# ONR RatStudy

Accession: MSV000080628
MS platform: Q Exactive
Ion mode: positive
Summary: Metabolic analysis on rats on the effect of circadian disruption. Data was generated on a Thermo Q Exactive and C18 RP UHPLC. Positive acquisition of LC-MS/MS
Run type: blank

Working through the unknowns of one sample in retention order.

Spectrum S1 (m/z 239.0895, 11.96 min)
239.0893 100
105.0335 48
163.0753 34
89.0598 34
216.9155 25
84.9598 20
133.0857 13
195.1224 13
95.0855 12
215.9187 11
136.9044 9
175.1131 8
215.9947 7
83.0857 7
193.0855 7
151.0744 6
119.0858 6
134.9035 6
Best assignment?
[M+Na]+ of C10H16O5; best candidate, uncertain: Lactone G (AA-DEG), O=C1CCCCC(=O)OCCOCCO1. This ion alone may not settle the call.
Assigned peaks: 83.0857 = C6H11+; 89.0598 = C4H9O2+; 95.0855 = C7H11+; 105.0335 = C7H5O+; 119.0858 = C9H11+; 133.0857 = C6H13O3+; 151.0744 = C9H11O2+; 163.0753 = C10H11O2+; 239.0893 = C10H16NaO5+ precursor

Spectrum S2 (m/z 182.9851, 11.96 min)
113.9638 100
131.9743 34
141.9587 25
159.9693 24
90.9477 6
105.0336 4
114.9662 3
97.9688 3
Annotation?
Reads as inorganic or metal-containing ion.

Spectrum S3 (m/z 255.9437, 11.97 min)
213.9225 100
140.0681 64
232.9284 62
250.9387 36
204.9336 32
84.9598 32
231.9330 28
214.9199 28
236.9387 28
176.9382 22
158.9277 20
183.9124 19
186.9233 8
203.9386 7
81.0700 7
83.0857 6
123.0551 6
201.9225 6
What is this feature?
Reads as inorganic or metal-containing ion.

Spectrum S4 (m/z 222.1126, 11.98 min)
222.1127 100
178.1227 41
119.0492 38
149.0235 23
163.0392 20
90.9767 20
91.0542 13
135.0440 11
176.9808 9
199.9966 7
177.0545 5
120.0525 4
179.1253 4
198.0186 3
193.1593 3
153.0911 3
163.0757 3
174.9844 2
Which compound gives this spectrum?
Ion formula probably C12H16NO3+.
Assigned peaks: 91.0542 = C7H7+; 119.0492 = C8H7O+; 135.0440 = C8H7O2+; 149.0235 = C8H5O3+; 153.0911 = C9H13O2+; 163.0392 = C9H7O3+; 163.0757 = C10H11O2+; 177.0545 = C10H9O3+; 178.1227 = C11H16NO+; 222.1127 = C12H16NO3+ precursor

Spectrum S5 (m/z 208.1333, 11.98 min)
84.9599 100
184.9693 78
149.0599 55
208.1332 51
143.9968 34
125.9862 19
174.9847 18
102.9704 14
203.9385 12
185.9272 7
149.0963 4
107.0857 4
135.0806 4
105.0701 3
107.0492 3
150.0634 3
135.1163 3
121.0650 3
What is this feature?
Ion formula probably C12H18NO2+. This spectrum alone may not be enough to confirm it. Some main peaks are unassigned, so the spectrum may be mixed.

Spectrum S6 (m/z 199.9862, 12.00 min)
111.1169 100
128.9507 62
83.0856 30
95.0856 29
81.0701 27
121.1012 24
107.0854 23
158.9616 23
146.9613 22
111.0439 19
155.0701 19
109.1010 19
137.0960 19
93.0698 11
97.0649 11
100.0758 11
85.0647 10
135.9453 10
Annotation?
Reads as inorganic or metal-containing ion. A better scan would help confirm this.
